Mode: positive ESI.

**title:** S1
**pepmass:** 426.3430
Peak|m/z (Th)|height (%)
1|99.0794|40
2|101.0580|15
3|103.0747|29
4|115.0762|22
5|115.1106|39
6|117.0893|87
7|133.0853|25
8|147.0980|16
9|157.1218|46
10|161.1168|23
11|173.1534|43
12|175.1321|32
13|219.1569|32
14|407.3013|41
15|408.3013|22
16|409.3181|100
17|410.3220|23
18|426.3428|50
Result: Precursor loses NH3 to 409.3181. Small ions: 115.0762 C6H11O2+. RT 5.4 min.

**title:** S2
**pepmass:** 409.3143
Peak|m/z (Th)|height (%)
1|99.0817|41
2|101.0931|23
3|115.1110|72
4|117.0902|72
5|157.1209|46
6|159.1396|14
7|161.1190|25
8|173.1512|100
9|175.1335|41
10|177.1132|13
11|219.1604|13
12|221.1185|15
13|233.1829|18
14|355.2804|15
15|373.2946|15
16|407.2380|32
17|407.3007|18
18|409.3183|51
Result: Precursor loses 2 H2O to 373.2946, 3 H2O to 355.2804. RT 5.4 min.

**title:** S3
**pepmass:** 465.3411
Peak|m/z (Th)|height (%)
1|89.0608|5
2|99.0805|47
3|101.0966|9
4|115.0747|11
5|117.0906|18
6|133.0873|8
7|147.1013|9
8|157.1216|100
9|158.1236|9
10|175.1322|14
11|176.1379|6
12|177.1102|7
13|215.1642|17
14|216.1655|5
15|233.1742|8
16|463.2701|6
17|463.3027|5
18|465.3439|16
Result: Ion C24H49O8+, likely [M+H]+ of C24H48O8; structure open. Confidence 0.87. RT 5.7 min.
Possible structures for C24H48O8 [M+H]+ (probability): C=CCOCC(C)OCC(C)OCC(C)OCC(C)OCC(C)OCC(C)OCC(C)O (in silico) (0.16); CCC(C)(C)C(=O)OCC(C)OCC(C)OCC(C)OCC(C)OCC(C)OCC(C)O (0.03); not listed (0.81)
Peaks: 465.3439 C24H49O8+ (precursor); 233.1742 C12H25O4+; 215.1642 C12H23O3+; 175.1322 C9H19O3+; 157.1216 C9H17O2+; 147.1013 C7H15O3+; 117.0906 C6H13O2+; 115.0747 C6H11O2+; 101.0966 C6H13O+; 99.0805 C6H11O+; 89.0608 C4H9O2+

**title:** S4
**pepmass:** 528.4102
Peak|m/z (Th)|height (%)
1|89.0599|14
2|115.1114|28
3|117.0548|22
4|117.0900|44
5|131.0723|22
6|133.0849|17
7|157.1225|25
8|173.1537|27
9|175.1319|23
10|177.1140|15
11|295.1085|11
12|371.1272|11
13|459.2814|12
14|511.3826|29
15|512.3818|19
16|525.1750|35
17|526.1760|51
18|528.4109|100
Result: Tentative composition C26H58NO9+. Confidence 0.71. RT 5.8 min.
Peaks: 528.4109 C26H58NO9+ (precursor); 512.3818 C25H54NO9+ (loss of CH4); 511.3826 C26H55O9+ (loss of NH3); 177.1140 C11H15NO+•; 175.1319 C9H19O3+; 173.1537 C10H21O2+; 157.1225 C9H17O2+; 133.0849 C6H13O3+; 117.0900 C6H13O2+; 117.0548 C5H9O3+; 115.1114 C7H15O+; 89.0599 C4H9O2+

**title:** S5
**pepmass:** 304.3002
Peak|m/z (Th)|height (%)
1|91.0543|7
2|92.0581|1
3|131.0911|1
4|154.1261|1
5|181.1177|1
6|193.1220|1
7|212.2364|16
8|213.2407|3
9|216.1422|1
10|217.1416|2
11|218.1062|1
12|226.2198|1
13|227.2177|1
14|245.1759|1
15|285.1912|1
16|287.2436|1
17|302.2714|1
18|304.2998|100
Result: Small ions: 91.0543 C7H7+. Often a marker: 91.0543 (benzyl or tropylium); isomers are possible. Candidate ion formulas, none certain: C21H38N+ (30% of fragment height). RT 5.9 min.

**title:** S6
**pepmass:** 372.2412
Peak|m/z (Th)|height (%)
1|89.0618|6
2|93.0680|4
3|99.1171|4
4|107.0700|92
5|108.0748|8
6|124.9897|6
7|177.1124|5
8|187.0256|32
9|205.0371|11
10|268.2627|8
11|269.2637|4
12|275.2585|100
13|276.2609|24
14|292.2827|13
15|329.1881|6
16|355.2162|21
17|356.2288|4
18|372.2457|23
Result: Tentatively 2-(2-dodecoxyethoxy)ethyl hydrogen sulfate, CCCCCCCCCCCCOCCOCCOS(=O)(=O)O or a related isomer (C16H34O6S, [M+NH4]+). Confidence 0.61. RT 6.0 min.
Possible structures for C16H34O6S [M+NH4]+ (probability): 2-(2-dodecoxyethoxy)ethyl hydrogen sulfate, CCCCCCCCCCCCOCCOCCOS(=O)(=O)O (0.61); not listed (0.39)
Peaks: 355.2162 C16H35O6S+ (loss of NH3); 275.2585 C16H35O3+ (loss of H3NO3S); 187.0256 C4H11O6S+; 177.1124 C8H17O4+; 124.9897 C2H5O4S+; 107.0700 C4H11O3+; 99.1171 C7H15+

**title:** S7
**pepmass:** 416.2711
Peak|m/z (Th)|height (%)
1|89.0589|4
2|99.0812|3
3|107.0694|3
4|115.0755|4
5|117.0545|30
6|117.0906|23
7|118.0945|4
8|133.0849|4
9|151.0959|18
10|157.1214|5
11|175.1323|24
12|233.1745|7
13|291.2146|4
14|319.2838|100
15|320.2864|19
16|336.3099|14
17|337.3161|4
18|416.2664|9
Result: Tentatively 2-[2-(2-dodecoxyethoxy)ethoxy]ethyl hydrogen sulfate, CCCCCCCCCCCCOCCOCCOCCOS(=O)(=O)O or a related isomer (C18H38O7S, [M+NH4]+). Confidence 0.70. RT 6.1 min.
Possible structures for C18H38O7S [M+NH4]+ (probability): 2-[2-(2-dodecoxyethoxy)ethoxy]ethyl hydrogen sulfate, CCCCCCCCCCCCOCCOCCOCCOS(=O)(=O)O (0.70); not listed (0.30)
Peaks: 416.2664 C18H42NO7S+ (precursor); 319.2838 C18H39O4+ (loss of H3NO3S); 233.1745 C12H25O4+; 175.1323 C9H19O3+; 157.1214 C9H17O2+; 151.0959 C6H15O4+; 117.0906 C6H13O2+; 117.0545 C5H9O3+; 115.0755 C6H11O2+

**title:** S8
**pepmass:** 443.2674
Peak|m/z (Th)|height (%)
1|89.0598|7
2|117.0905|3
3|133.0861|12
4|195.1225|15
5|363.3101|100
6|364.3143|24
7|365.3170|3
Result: Likely CCCCCCCCCCCCOCCOCCOCCOCCOS(=O)(=O)O or a close isomer (C20H42O8S, [M+H]+). Likely class: Organic sulfuric acids and derivatives. Confidence 0.75. RT 6.1 min.
Possible structures for C20H42O8S [M+H]+ (probability): CCCCCCCCCCCCOCCOCCOCCOCCOS(=O)(=O)O (0.75); not listed (0.25)
Peaks: 363.3101 C20H43O5+ (loss of SO3); 195.1225 C8H19O5+; 133.0861 C6H13O3+; 89.0598 C4H9O2+

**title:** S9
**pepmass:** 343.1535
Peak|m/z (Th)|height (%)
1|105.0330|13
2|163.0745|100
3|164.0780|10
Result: Tentatively Di(propylene glycol) dibenzoate, CC(COCC(C)OC(=O)c1ccccc1)OC(=O)c1ccccc1 (C20H22O5, [M+H]+). Confidence 0.61. RT 6.3 min.
Possible structures for C20H22O5 [M+H]+ (probability): Di(propylene glycol) dibenzoate, CC(COCC(C)OC(=O)c1ccccc1)OC(=O)c1ccccc1 (0.61); 2-(2-benzoyloxypropoxy)propyl benzoate, CC(COC(=O)c1ccccc1)OCC(C)OC(=O)c1ccccc1 (0.11); 3-(3-benzoyloxypropoxy)propyl benzoate, O=C(OCCCOCCCOC(=O)c1ccccc1)c1ccccc1 (0.10); 2-(1-benzoyloxypropan-2-yloxy)propyl benzoate, CC(COC(=O)c1ccccc1)OC(C)COC(=O)c1ccccc1 (0.09); not listed (0.09)
Peaks: 163.0745 C10H11O2+; 105.0330 C7H5O+

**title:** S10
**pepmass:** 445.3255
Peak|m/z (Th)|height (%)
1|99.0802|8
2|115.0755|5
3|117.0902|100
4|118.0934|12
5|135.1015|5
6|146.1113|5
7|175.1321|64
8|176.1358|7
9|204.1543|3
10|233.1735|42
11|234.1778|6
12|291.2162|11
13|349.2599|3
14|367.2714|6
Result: Candidate ion formulas, none certain: C23H45N2O6+ (72% of fragment height). RT 6.5 min.

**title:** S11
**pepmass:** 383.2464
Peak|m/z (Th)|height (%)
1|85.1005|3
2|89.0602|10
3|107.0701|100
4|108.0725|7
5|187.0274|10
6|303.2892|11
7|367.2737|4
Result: Likely 2-(2-tetradecoxyethoxy)ethyl hydrogen sulfate, CCCCCCCCCCCCCCOCCOCCOS(=O)(=O)O or a close isomer (C18H38O6S, [M+H]+). Likely class: Organic sulfuric acids and derivatives. Confidence 0.74. RT 6.8 min.
Possible structures for C18H38O6S [M+H]+ (probability): 2-(2-tetradecoxyethoxy)ethyl hydrogen sulfate, CCCCCCCCCCCCCCOCCOCCOS(=O)(=O)O (0.74); not listed (0.26)
Peaks: 303.2892 C18H39O3+ (loss of SO3); 187.0274 C4H11O6S+; 107.0701 C4H11O3+; 89.0602 C4H9O2+

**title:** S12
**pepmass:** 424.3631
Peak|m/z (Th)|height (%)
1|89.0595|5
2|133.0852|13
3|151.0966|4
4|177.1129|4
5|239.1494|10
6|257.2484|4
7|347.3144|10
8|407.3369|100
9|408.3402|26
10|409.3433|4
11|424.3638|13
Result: Likely Laureth-5, CCCCCCCCCCCCOCCOCCOCCOCCOCCO or a close isomer (C22H46O6, [M+NH4]+). Likely class: Organooxygen compounds. Confidence 0.81. RT 6.9 min.
Possible structures for C22H46O6 [M+NH4]+ (probability): Laureth-5, CCCCCCCCCCCCOCCOCCOCCOCCOCCO (0.81); CCCCCCCCC(C)CCOCCOCCOCCOCCOCCO (0.03); not listed (0.16)
Peaks: 424.3638 C22H50NO6+ (precursor); 407.3369 C22H47O6+ (loss of NH3); 347.3144 C20H43O4+ (loss of C2H7NO2); 239.1494 C10H23O6+

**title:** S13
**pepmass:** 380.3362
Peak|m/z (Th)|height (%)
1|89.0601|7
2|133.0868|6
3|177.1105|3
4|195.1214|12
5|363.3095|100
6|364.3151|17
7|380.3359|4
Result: Likely 3,6,9,12-Tetraoxatetracosan-1-ol, CCCCCCCCCCCCOCCOCCOCCOCCO or a close isomer (C20H42O5, [M+NH4]+). Likely class: Organooxygen compounds. Confidence 0.85. RT 6.9 min.
Possible structures for C20H42O5 [M+NH4]+ (probability): 3,6,9,12-Tetraoxatetracosan-1-ol, CCCCCCCCCCCCOCCOCCOCCOCCO (0.85); not listed (0.15)
Peaks: 363.3095 C20H43O5+ (loss of NH3); 195.1214 C8H19O5+

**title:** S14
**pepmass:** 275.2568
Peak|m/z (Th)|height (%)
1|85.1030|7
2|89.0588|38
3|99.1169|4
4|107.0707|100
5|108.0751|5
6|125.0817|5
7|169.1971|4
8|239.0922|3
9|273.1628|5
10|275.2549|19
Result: Candidate ion formulas, none certain: C16H35O3+ (39% of fragment height). Top candidate: [M+H]+ of C16H34O3. If C16H35O3+: assigned ions: 107.0707 C4H11O3+, 99.1169 C7H15+. RT 6.9 min.

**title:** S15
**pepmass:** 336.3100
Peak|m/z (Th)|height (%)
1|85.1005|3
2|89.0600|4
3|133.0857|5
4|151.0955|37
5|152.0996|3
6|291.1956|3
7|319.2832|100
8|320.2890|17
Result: Likely Triethylene Glycol Monododecyl Ether, CCCCCCCCCCCCOCCOCCOCCO or a close isomer (C18H38O4, [M+NH4]+). Likely class: Organooxygen compounds. Confidence 0.79. RT 6.9 min.
Possible structures for C18H38O4 [M+NH4]+ (probability): Triethylene Glycol Monododecyl Ether, CCCCCCCCCCCCOCCOCCOCCO (0.79); not listed (0.21)
Peaks: 319.2832 C18H39O4+ (loss of NH3); 151.0955 C6H15O4+

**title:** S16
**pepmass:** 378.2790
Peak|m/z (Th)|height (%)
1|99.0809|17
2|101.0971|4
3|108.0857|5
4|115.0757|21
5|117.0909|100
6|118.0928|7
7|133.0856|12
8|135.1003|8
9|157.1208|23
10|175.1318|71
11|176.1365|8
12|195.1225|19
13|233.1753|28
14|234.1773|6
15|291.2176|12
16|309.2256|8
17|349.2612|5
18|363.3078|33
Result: Small ions: 135.1003 C6H15O3+, 115.0757 C6H11O2+, 99.0809 C6H11O+. RT 7.0 min.

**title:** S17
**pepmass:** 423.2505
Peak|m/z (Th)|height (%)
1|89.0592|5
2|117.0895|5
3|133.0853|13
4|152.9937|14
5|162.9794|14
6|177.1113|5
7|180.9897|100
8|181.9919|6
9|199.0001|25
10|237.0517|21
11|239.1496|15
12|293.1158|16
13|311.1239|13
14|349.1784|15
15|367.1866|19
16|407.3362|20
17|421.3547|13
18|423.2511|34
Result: Likely dibutyl 2-dibutoxyphosphorylbutanedioate, CCCCOC(=O)CC(C(=O)OCCCC)P(=O)(OCCCC)OCCCC (C20H39O7P, [M+H]+). Confidence 0.74. RT 7.0 min.
Possible structures for C20H39O7P [M+H]+ (probability): dibutyl 2-dibutoxyphosphorylbutanedioate, CCCCOC(=O)CC(C(=O)OCCCC)P(=O)(OCCCC)OCCCC (0.74); not listed (0.26)
Peaks: 423.2511 C20H40O7P+ (precursor); 367.1866 C16H32O7P+ (loss of C4H8); 349.1784 C16H30O6P+ (loss of C4H10O); 311.1239 C12H24O7P+; 293.1158 C12H22O6P+; 237.0517 C8H14O6P+; 199.0001 C4H8O7P+; 180.9897 C4H6O6P+; 177.1113 C8H17O4+; 162.9794 C4H4O5P+; 152.9937 C3H6O5P+; 133.0853 C6H13O3+; 89.0592 C4H9O2+

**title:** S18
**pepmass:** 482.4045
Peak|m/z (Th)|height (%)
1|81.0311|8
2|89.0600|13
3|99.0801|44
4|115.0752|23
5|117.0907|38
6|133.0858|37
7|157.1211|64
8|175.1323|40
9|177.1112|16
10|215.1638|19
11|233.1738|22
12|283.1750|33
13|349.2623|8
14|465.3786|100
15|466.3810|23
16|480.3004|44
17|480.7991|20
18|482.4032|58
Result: Precursor loses NH3 to 465.3786. Small ions: 89.0600 C4H9O2+. RT 7.1 min.

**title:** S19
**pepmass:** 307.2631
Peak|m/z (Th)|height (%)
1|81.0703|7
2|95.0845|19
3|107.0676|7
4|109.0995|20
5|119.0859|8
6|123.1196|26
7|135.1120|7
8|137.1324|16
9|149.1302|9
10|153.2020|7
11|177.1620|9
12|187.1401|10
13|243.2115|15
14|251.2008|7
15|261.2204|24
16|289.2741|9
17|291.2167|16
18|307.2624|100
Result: The ion is C20H35O2+. RT 7.3 min.

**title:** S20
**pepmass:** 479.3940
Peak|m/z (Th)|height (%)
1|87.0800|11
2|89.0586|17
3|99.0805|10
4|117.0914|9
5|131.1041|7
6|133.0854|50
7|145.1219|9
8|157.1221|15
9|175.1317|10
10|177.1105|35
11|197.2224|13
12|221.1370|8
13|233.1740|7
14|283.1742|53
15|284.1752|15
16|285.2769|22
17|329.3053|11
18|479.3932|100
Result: Ion C26H55O7+, likely [M+H]+ of C26H54O7; structure open. Confidence 0.83. RT 7.6 min.
Possible structures for C26H54O7 [M+H]+ (probability): 3,6,9,12,15,18-Hexaoxadotriacontan-1-ol, CCCCCCCCCCCCCCOCCOCCOCCOCCOCCOCCO (0.33); CCCCCCCCCCCCCCC(O)COCCOCCOCCOCCOCCO (0.07); CCCCCCCCCCOCCOCCOCCOCCOCCOCCCCCCO (0.06); CCCCCCCCOCCOCCOCCOCCOCCOCCOCCCCCC (0.06); CCCCCCCOCCOCCOCCOCCOCCOCCOCCCCCCC (0.06); not listed (0.42)
Peaks: 479.3932 C26H55O7+ (precursor); 329.3053 C20H41O3+; 285.2769 C18H37O2+; 283.1742 C12H27O7+; 233.1740 C12H25O4+; 175.1317 C9H19O3+; 157.1221 C9H17O2+; 145.1219 C8H17O2+; 117.0914 C6H13O2+; 99.0805 C6H11O+; 87.0800 C5H11O+

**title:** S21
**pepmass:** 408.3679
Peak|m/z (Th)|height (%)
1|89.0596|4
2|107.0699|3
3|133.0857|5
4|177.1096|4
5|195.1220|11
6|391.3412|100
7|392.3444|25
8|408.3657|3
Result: Tentatively 2-[2-[2-(2-tetradecoxyethoxy)ethoxy]ethoxy]ethanol, CCCCCCCCCCCCCCOCCOCCOCCOCCO or a related isomer (C22H46O5, [M+NH4]+). Likely class: Organooxygen compounds. Confidence 0.62. RT 7.6 min.
Possible structures for C22H46O5 [M+NH4]+ (probability): 2-[2-[2-(2-tetradecoxyethoxy)ethoxy]ethoxy]ethanol, CCCCCCCCCCCCCCOCCOCCOCCOCCO (0.62); not listed (0.38)
Peaks: 408.3657 C22H50NO5+ (precursor); 391.3412 C22H47O5+ (loss of NH3); 195.1220 C8H19O5+

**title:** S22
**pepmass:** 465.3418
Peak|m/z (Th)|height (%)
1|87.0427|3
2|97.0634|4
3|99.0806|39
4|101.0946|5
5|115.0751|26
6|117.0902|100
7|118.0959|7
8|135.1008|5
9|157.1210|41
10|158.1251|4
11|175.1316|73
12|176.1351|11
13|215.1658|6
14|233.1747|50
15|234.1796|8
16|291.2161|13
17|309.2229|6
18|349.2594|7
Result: Ion C24H49O8+, likely [M+H]+ of C24H48O8; structure open. Confidence 0.75. RT 7.7 min.
Possible structures (probability): PPG (8), CC(O)COC(C)COC(C)COC(C)COC(C)COC(C)COC(C)COC(C)CO as [M+H-H2O]+ (0.16); 1,5,9,13,17,21,25,29-octaoxacyclodotriacontane, C1COCCCOCCCOCCCOCCCOCCCOCCCOCCCOC1 as [M+H]+ (0.04); not listed (0.80)
Peaks: 349.2594 C18H37O6+; 291.2161 C15H31O5+; 233.1747 C12H25O4+; 175.1316 C9H19O3+; 157.1210 C9H17O2+; 135.1008 C6H15O3+; 117.0902 C6H13O2+; 115.0751 C6H11O2+; 99.0806 C6H11O+; 97.0634 C6H9O+

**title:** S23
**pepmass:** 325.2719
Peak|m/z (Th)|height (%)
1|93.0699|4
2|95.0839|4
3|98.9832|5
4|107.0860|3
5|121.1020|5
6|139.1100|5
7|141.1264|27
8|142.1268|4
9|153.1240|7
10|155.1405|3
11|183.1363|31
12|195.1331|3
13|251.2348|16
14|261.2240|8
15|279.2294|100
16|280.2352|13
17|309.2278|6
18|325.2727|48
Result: Ion C20H37O3+, likely [M+H]+ of C20H36O3; structure open. Confidence 0.87. RT 7.8 min.
Peaks: 325.2727 C20H37O3+ (precursor); 279.2294 C18H31O2+ (loss of C2H6O); 251.2348 C17H31O+ (loss of C3H6O2); 183.1363 C11H19O2+; 141.1264 C9H17O+; 121.1020 C9H13+; 93.0699 C7H9+

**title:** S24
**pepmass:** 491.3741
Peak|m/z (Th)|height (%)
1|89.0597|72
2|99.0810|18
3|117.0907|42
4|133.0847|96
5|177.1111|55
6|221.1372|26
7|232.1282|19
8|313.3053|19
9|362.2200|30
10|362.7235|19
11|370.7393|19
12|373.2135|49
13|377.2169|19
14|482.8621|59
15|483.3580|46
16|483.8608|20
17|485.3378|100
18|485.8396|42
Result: Tentative composition C30H51O5+. Some main peaks are unassigned, so the spectrum may be mixed. RT 8.0 min.

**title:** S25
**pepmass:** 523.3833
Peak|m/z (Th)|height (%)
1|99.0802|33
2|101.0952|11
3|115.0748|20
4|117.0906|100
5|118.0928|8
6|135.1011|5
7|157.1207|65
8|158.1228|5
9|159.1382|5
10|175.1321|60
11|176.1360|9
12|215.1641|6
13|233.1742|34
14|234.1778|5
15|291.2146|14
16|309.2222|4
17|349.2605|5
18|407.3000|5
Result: Ion C27H55O9+, likely [M+H]+ of C27H54O9; structure open. Confidence 0.87. RT 8.1 min.
Peaks: 407.3000 C21H43O7+; 349.2605 C18H37O6+; 291.2146 C15H31O5+; 233.1742 C12H25O4+; 215.1641 C12H23O3+; 175.1321 C9H19O3+; 159.1382 C9H19O2+; 135.1011 C6H15O3+; 117.0906 C6H13O2+; 115.0748 C6H11O2+; 101.0952 C6H13O+; 99.0802 C6H11O+

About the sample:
Source given for the study: Homo sapiens
Acquired on: maXis
Preparation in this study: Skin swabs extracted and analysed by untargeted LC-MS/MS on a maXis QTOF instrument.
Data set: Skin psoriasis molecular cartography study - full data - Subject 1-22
